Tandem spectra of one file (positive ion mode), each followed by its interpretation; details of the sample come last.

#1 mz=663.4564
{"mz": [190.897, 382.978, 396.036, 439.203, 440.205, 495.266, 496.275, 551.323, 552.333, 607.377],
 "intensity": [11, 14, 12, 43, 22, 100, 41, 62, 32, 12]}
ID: [M+H]+ of C42H63O4P; a weak lead is Tris(2,4-di-tert-butylphenyl)phosphate, CC(C)(C)c1ccc(OP(=O)(Oc2ccc(C(C)(C)C)cc2C(C)(C)C)Oc2ccc(C(C)(C)C)cc2C(C)(C)C)c(C(C)(C)C)c1 or something close to it. Class: Organic phosphoric acids and derivatives. tR 622 s.
Peak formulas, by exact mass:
439.203 C26H32O4P+
495.266 C30H40O4P+
Ranked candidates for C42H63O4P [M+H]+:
Tris(2,4-di-tert-butylphenyl)phosphate, CC(C)(C)c1ccc(OP(=O)(Oc2ccc(C(C)(C)C)cc2C(C)(C)C)Oc2ccc(C(C)(C)C)cc2C(C)(C)C)c(C(C)(C)C)c1, p=43%
tris(2,3-ditert-butylphenyl) phosphate, CC(C)(C)c1cccc(OP(=O)(Oc2cccc(C(C)(C)C)c2C(C)(C)C)Oc2cccc(C(C)(C)C)c2C(C)(C)C)c1C(C)(C)C, p=5%
tris(2,5-ditert-butylphenyl) phosphate, CC(C)(C)c1ccc(C(C)(C)C)c(OP(=O)(Oc2cc(C(C)(C)C)ccc2C(C)(C)C)Oc2cc(C(C)(C)C)ccc2C(C)(C)C)c1, p=3%
other, p=49%

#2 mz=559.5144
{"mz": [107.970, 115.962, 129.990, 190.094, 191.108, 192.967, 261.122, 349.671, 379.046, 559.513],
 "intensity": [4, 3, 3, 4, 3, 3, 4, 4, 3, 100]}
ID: Ion formula probably C34H68N2NaO2+. Another ion of the same compound would help confirm this. tR 624 s.

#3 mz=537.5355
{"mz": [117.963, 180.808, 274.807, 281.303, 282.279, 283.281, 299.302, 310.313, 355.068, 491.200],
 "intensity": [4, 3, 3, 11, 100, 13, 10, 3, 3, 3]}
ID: [M+H]+ of C34H68N2O2; a weak lead is N-[2-(hexadecanoylamino)ethyl]hexadecanamide, CCCCCCCCCCCCCCCC(=O)NCCNC(=O)CCCCCCCCCCCCCCC or something close to it. This scan alone may not settle the call. tR 625 s.
Peak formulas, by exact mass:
282.279 C18H36NO+
Ranked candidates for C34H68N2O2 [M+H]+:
N-[2-(hexadecanoylamino)ethyl]hexadecanamide, CCCCCCCCCCCCCCCC(=O)NCCNC(=O)CCCCCCCCCCCCCCC, p=70%
other, p=30%

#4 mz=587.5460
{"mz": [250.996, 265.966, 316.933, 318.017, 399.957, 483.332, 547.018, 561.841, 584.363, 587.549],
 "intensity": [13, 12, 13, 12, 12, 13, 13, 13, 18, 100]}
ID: Ion formula probably C36H72N2NaO2+. Another ion of the same compound would help confirm this. Much of the strong signal is not assigned to this ion. tR 683 s.

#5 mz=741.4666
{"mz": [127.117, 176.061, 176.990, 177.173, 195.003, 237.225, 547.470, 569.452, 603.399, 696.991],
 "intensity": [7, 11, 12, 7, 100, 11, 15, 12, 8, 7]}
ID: Ion formula probably C38H71NaO10P+. tR 703 s.
Peak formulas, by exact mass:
195.003 C3H9NaO6P+

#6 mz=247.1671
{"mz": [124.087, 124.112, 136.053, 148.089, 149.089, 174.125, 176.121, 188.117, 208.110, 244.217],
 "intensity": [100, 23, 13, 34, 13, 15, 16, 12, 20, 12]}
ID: Composition C12H19N6+; not identified further. This scan alone may not settle the call. tR 737 s.

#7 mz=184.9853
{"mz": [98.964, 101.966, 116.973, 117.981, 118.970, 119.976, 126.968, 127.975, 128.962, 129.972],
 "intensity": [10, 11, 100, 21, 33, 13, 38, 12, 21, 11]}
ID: Likely inorganic or metal-containing ion. tR 743 s.

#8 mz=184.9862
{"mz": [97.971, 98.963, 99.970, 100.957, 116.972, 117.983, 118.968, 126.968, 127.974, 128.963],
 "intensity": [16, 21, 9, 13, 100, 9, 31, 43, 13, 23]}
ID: Likely inorganic or metal-containing ion. tR 744 s.

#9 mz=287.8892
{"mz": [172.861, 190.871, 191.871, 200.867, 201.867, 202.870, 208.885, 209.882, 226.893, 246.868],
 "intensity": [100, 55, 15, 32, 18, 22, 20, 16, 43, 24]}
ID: Ion formula probably C4H5Cl2KNO5S+. This scan alone may not settle the call. tR 753 s.

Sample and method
Organism or sample type: Vibrio coralliilyticus
Mass spectrometer: maXis
Setting: 20 °C
Treatment: monoculture
Method: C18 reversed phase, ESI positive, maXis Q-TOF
Material: bacterial culture
Data set: Metabolomes from O. patagonica - V. mediterranei - V. coralliilyticus co-cultures
Tags: Coral, vibrio, Coral bleaching
